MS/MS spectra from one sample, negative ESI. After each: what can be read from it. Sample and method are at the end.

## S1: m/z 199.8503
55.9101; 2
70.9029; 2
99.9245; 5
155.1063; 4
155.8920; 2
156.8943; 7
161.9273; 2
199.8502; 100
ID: Likely inorganic or metal-containing ion. tR 17.2 min. Energy setting: 21.5.

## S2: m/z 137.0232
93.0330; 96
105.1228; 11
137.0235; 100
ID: Likely inorganic or metal-containing ion. A better scan would help confirm this. tR 17.2 min. Energy setting: 21.5.

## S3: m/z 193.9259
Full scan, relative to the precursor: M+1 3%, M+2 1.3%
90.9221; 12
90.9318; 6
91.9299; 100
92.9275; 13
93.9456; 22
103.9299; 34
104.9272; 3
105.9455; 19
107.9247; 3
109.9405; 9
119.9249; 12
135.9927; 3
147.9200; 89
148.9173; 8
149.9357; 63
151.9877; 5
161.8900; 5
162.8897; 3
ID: Likely inorganic or metal-containing ion. tR 17.2 min. Energy setting: 21.5.

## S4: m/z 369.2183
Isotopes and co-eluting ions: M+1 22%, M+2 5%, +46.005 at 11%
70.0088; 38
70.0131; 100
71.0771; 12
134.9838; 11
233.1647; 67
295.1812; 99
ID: Best ion formula, uncertain: C22H29N2O3-. A better scan would help confirm this. tR 17.3 min. Energy setting: 21.5.

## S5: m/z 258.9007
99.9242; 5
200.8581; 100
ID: Likely inorganic or metal-containing ion. A better scan would help confirm this. tR 17.3 min. Energy setting: 21.5.

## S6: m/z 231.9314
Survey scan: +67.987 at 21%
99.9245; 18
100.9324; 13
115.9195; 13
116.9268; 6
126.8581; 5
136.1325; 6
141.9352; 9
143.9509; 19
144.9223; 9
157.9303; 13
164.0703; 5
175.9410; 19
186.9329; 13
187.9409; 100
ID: Likely inorganic or metal-containing ion. tR 17.3 min. Energy setting: 21.5.

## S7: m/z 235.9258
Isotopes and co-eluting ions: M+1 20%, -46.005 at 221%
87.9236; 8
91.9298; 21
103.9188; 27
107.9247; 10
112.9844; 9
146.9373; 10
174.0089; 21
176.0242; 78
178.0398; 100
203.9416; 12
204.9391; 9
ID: Likely inorganic or metal-containing ion. tR 17.3 min. Energy setting: 21.5.

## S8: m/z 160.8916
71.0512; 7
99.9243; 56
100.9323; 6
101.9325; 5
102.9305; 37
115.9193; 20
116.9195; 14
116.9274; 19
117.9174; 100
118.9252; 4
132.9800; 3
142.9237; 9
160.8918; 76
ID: Likely inorganic or metal-containing ion. The spectrum may be mixed. tR 17.3 min. Energy setting: 21.5.

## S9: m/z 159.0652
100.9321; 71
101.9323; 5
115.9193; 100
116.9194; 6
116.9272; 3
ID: Likely inorganic or metal-containing ion. The spectrum may be mixed. tR 17.3 min. Energy setting: 21.5.

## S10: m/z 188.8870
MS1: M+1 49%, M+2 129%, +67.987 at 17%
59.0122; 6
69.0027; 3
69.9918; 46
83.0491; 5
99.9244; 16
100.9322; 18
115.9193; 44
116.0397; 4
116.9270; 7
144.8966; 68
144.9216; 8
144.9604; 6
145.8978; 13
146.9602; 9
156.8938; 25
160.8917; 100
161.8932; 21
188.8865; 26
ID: Likely inorganic or metal-containing ion. tR 17.3 min. Energy setting: 21.5.

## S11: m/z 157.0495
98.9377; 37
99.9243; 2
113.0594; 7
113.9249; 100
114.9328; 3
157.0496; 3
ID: Likely inorganic or metal-containing ion. The spectrum may be mixed. tR 17.3 min. Energy setting: 21.5.

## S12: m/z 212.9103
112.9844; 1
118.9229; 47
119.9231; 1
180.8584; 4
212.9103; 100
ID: Likely inorganic or metal-containing ion. tR 17.3 min. Energy setting: 21.5.

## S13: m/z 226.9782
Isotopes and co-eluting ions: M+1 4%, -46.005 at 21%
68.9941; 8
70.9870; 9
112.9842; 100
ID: Likely inorganic or metal-containing ion. A better scan would help confirm this. tR 17.3 min. Energy setting: 21.5.

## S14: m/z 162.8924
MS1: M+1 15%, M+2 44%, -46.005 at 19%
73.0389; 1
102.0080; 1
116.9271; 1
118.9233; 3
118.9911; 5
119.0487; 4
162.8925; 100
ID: Likely inorganic or metal-containing ion. A better scan would help confirm this. tR 17.3 min. Energy setting: 21.5.

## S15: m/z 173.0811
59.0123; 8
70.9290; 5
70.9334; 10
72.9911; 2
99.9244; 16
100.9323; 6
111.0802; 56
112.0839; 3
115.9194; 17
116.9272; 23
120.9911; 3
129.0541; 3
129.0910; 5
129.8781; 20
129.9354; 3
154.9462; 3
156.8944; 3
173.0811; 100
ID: Likely inorganic or metal-containing ion. A better scan would help confirm this. tR 17.3 min. Energy setting: 21.5.

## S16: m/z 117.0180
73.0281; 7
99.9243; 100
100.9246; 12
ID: Likely inorganic or metal-containing ion. The spectrum may be mixed. tR 17.3 min. Energy setting: 21.5.

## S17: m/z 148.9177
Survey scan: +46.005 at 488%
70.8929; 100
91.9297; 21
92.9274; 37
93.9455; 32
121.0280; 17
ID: Likely inorganic or metal-containing ion. tR 17.3 min. Energy setting: 21.5.

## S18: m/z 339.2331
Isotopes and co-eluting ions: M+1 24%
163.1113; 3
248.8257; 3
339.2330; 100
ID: Ion formula C23H31O2-; adduct and structure open. tR 17.3 min. Energy setting: 21.5.

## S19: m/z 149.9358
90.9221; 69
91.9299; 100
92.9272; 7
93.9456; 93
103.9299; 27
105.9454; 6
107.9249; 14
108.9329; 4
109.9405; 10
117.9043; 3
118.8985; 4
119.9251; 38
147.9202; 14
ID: Likely inorganic or metal-containing ion. tR 17.3 min. Energy setting: 21.5.

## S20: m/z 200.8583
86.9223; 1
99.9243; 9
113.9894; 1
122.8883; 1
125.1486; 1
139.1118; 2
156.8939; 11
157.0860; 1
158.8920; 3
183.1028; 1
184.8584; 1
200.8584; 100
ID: Likely inorganic or metal-containing ion. tR 17.3 min. Energy setting: 21.5.

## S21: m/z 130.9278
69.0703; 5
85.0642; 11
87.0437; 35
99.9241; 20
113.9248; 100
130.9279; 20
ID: Likely inorganic or metal-containing ion. The spectrum may be mixed. tR 17.3 min. Energy setting: 21.5.

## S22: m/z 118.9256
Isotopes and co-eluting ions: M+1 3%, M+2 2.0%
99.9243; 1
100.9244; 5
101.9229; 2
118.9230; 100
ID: Likely inorganic or metal-containing ion. tR 17.3 min. Energy setting: 21.5.

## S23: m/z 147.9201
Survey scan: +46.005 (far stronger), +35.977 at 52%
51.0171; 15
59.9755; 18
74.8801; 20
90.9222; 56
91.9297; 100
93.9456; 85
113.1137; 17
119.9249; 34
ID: Likely inorganic or metal-containing ion. tR 17.3 min. Energy setting: 21.5.

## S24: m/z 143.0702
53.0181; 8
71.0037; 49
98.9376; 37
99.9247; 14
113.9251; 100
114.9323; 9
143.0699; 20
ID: Likely inorganic or metal-containing ion. A better scan would help confirm this. The spectrum may be mixed. tR 17.3 min. Energy setting: 21.5.

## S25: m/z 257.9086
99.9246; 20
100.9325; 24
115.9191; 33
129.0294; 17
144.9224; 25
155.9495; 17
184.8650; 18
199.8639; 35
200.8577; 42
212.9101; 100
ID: Likely inorganic or metal-containing ion. tR 17.3 min. Energy setting: 21.5.

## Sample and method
Sample origin: Solanum lycopersicum
Mass spectrometer: Thermo Q Exactive Plus Orbitrap
Material: roots
Strain: Moneymaker
Treatment: hypoxia (48 h waterlogging)
Method: C30 reversed phase, negative mode
Extract: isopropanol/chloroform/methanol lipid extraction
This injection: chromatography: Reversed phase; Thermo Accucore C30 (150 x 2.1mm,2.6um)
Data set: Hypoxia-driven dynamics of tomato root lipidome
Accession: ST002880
